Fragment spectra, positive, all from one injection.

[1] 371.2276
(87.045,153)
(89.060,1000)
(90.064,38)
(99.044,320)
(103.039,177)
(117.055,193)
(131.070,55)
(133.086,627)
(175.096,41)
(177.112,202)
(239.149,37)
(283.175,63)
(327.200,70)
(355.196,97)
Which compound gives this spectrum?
[M+H]+ of C16H34O9, probably Octaethylene glycol, OCCOCCOCCOCCOCCOCCOCCOCCO. Class: Organooxygen compounds. Confidence 0.86. Elutes at 2.1 min.
Peak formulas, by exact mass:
87.045 C4H7O2+
89.060 C4H9O2+
99.044 C5H7O2+
103.039 C4H7O3+
117.055 C5H9O3+
131.070 C6H11O3+
175.096 C8H15O4+
177.112 C8H17O4+
283.175 C12H27O7+ loss of C4H8O2
327.200 C14H31O8+ loss of C2H4O
355.196 C15H31O9+ loss of CH4
Structure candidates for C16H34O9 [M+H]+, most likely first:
Octaethylene glycol, OCCOCCOCCOCCOCCOCCOCCOCCO: 0.86
not listed: 0.14

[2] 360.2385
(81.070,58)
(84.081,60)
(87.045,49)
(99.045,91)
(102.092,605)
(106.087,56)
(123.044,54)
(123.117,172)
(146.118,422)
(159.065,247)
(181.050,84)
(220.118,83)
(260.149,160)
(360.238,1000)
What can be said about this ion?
Likely formula C18H33NO6 ([M+H]+, ion C18H34NO6+). Class: Fatty Acyls. A better scan would help confirm this. Confidence 0.90. Elutes at 2.0 min.
Peak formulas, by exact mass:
81.070 C6H9+
84.081 C5H10N+
87.045 C4H7O2+
99.045 C5H7O2+
102.092 C5H12NO+
106.087 C4H12NO2+
123.044 C7H7O2+
123.117 C9H15+
146.118 C7H16NO2+
159.065 C7H11O4+
181.050 C9H9O4+
220.118 C9H18NO5+
260.149 C12H22NO5+
360.238 precursor
Structure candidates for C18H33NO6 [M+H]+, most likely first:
COC(=O)CCC(=O)OCCOCCN1C(C)(C)CC(O)CC1(C)C (in silico): 0.10
COC(=O)CCC(=O)OC1CC(C)(C)N(OCC(C)(C)O)C(C)(C)C1: 0.06
not listed: 0.84

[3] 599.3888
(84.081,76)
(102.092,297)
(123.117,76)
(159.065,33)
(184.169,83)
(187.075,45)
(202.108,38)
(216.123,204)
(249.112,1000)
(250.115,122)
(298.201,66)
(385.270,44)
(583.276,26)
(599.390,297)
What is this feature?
By mass alone: 123.117 C9H15+, 102.092 C5H12NO+, 84.081 C5H10N+. Ranked ion formulas (unconfirmed): C31H55N2O9+ 0.12. Elutes at 2.1 min.

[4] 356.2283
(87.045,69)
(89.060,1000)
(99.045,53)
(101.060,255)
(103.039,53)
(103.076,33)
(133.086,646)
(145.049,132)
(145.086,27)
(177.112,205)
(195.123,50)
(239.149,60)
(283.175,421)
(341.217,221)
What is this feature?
Likely formula C15H30O8 ([M+NH4]+, ion C15H34NO8+). Confidence 0.82. Elutes at 2.1 min.
Peak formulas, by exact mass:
87.045 C4H7O2+
89.060 C4H9O2+
99.045 C5H7O2+
101.060 C5H9O2+
103.039 C4H7O3+
145.049 C6H9O4+
177.112 C8H17O4+
195.123 C8H19O5+
239.149 C10H23O6+
283.175 C12H27O7+ loss of C3H7NO

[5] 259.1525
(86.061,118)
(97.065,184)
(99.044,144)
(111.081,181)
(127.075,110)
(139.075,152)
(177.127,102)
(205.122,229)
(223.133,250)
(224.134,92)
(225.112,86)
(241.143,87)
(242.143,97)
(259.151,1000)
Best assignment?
Mass differences fit H2O to 241.143, 2 H2O to 223.133, 3 H2O to 205.122. By mass alone: 127.075 C7H11O2+, 111.081 C7H11O+, 99.044 C5H7O2+, 97.065 C6H9O+, 86.061 C4H8NO+. Elutes at 2.1 min.

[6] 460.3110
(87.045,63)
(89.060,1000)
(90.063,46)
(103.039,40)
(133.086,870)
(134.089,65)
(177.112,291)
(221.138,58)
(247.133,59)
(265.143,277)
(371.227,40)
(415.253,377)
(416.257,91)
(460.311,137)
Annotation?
Tentatively PEG-10EO, CCOCCOCCOCCOCCOCCOCCOCCOCCOCCO (C20H42O10, [M+NH4]+). Class: Organooxygen compounds. Confidence 0.54. Elutes at 2.2 min.
Peak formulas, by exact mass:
87.045 C4H7O2+
89.060 C4H9O2+
177.112 C8H17O4+
221.138 C10H21O5+
247.133 C15H19O3+
415.253 C18H39O10+ loss of C2H7N
460.311 precursor
Structure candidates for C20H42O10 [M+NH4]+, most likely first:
PEG-10EO, CCOCCOCCOCCOCCOCCOCCOCCOCCOCCO: 0.54
not listed: 0.46

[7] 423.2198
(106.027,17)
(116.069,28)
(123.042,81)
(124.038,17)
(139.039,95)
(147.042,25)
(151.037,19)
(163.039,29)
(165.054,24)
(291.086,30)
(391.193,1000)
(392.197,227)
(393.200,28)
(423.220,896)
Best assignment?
Likely formula C17H36O10 ([M+Na]+, ion C17H36NaO10+). Another ion of the same compound would help confirm this. Confidence 0.72. Elutes at 2.1 min.
Peak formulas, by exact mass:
139.039 C7H7O3+
391.193 C16H32NaO9+ loss of CH4O
423.220 precursor

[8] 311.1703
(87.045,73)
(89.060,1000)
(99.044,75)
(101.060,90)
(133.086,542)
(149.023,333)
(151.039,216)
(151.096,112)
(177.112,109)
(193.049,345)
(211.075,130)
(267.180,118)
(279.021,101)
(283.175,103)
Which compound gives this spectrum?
Tentatively O=COCCOCCOCCOCCOCCOCCO (C13H26O8, [M+H]+). A better scan would help confirm this. Confidence 0.64. Elutes at 2.0 min.
Peak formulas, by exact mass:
87.045 C4H7O2+
89.060 C4H9O2+
99.044 C5H7O2+
101.060 C5H9O2+
149.023 C8H5O3+
151.039 C8H7O3+
151.096 C6H15O4+
177.112 C8H17O4+
267.180 C12H27O6+ loss of CO2
283.175 C12H27O7+ loss of CO
Structure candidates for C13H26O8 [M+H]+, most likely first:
O=COCCOCCOCCOCCOCCOCCO: 0.64
not listed: 0.36

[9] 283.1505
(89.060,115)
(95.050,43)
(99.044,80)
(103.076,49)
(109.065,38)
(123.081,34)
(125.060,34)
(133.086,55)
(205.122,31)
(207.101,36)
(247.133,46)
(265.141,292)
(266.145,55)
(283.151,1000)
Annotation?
Tentative composition C13H24NaO5+. A better scan would help confirm this. Confidence 0.77. Elutes at 2.1 min.
Peak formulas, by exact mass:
89.060 C4H9O2+
95.050 C6H7O+
99.044 C5H7O2+
103.076 C5H11O2+
109.065 C7H9O+
123.081 C8H11O+
125.060 C7H9O2+
205.122 C13H17O2+ loss of H7NaO3
265.141 C13H22NaO4+ loss of H2O
283.151 precursor

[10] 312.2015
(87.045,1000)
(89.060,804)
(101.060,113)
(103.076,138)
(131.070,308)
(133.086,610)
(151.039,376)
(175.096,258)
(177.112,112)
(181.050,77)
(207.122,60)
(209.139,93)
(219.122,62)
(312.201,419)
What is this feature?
Likely formula C13H26O7 ([M+NH4]+, ion C13H30NO7+). Confidence 0.77. Elutes at 2.1 min.
Peak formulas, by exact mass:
87.045 C4H7O2+
89.060 C4H9O2+
101.060 C5H9O2+
103.076 C5H11O2+
131.070 C6H11O3+
151.039 C8H7O3+
177.112 C8H17O4+
209.139 C9H21O5+
312.201 precursor
Structure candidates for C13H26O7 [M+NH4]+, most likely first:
COCCOCCOCCOCCOCCC(=O)OC: 0.29
OCCOCCOCCOCCOCCOCC1CO1: 0.04
COCCOCCOCCOCCOCCOCC=O: 0.04
not listed: 0.63

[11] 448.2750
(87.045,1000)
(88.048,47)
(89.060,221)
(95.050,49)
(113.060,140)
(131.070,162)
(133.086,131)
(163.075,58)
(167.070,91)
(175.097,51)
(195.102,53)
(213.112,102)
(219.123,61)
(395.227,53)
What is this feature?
Tentative composition C18H42NO11+. Confidence 0.66. Elutes at 2.0 min.
Peak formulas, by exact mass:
87.045 C4H7O2+
89.060 C4H9O2+
95.050 C6H7O+
113.060 C6H9O2+
131.070 C6H11O3+
163.075 C10H11O2+
167.070 C9H11O3+
175.097 C8H15O4+
195.102 C11H15O3+
213.112 C11H17O4+
219.123 C10H19O5+
395.227 C18H35O9+ loss of 2 H2O + NH3

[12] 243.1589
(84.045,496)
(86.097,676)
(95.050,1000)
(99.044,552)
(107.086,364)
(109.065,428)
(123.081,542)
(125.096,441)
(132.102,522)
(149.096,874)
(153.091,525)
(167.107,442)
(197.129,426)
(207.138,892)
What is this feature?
Mass differences fit 2 H2O to 207.138. By mass alone: 125.096 C8H13O+, 123.081 C8H11O+, 109.065 C7H9O+, 107.086 C8H11+, 99.044 C5H7O2+, 95.050 C6H7O+, 86.097 C5H12N+. Often a marker: 86.097 (leucine or isoleucine immonium); isomers are possible. Elutes at 2.0 min.

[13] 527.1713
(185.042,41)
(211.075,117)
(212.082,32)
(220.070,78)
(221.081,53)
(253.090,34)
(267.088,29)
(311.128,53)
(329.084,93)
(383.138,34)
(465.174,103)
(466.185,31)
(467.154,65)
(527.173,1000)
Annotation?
Likely formula C22H32O13 ([M+Na]+, ion C22H32NaO13+). Confidence 0.80. Elutes at 2.0 min.
Peak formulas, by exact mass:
185.042 C6H10NaO5+
211.075 C14H11O2+
212.082 C12H13NaO2+•
220.070 C10H13NaO4+•
221.081 C12H13O4+
311.128 C19H19O4+
329.084 C12H18NaO9+
465.174 C21H30NaO10+ loss of CH2O3
467.154 C20H28NaO11+ loss of C2H4O2
527.173 precursor

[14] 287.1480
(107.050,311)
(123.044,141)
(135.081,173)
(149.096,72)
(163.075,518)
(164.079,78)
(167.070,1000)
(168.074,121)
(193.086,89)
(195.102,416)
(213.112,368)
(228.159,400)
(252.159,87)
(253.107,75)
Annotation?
Likely formula C14H22O6 ([M+H]+, ion C14H23O6+). Confidence 0.86. Elutes at 2.0 min.
Peak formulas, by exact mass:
107.050 C7H7O+
123.044 C7H7O2+
135.081 C9H11O+
149.096 C10H13O+
167.070 C9H11O3+
193.086 C11H13O3+ loss of C3H10O3
195.102 C11H15O3+ loss of C3H8O3
213.112 C11H17O4+ loss of C3H6O2
253.107 C13H17O5+ loss of CH6O
Structure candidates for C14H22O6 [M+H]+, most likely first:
COc1cc(CCCO)cc(OC)c1OC(CO)CO: 0.14
not listed: 0.86

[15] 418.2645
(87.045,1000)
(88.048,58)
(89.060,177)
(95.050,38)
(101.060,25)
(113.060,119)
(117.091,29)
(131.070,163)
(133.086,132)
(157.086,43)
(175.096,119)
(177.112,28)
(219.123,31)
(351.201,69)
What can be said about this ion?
Tentatively COC(O)COCCOCCOCCOCCOCCOCCOCCO or a related isomer (C17H36O10, [M+NH4]+). Confidence 0.51. Elutes at 2.1 min.
Peak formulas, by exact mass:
87.045 C4H7O2+
89.060 C4H9O2+
113.060 C6H9O2+
131.070 C6H11O3+
157.086 C8H13O3+
175.096 C8H15O4+
351.201 C16H31O8+ loss of CH9NO2
Structure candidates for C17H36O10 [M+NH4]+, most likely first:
COC(O)COCCOCCOCCOCCOCCOCCOCCO: 0.17
not listed: 0.83

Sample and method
Listed for the study as a whole: Homo sapiens, environmental samples
Instrument: Orbitrap (Q-Exactive)
Preparation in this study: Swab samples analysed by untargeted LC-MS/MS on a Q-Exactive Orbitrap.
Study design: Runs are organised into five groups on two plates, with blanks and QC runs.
Sample metadata: material: swab
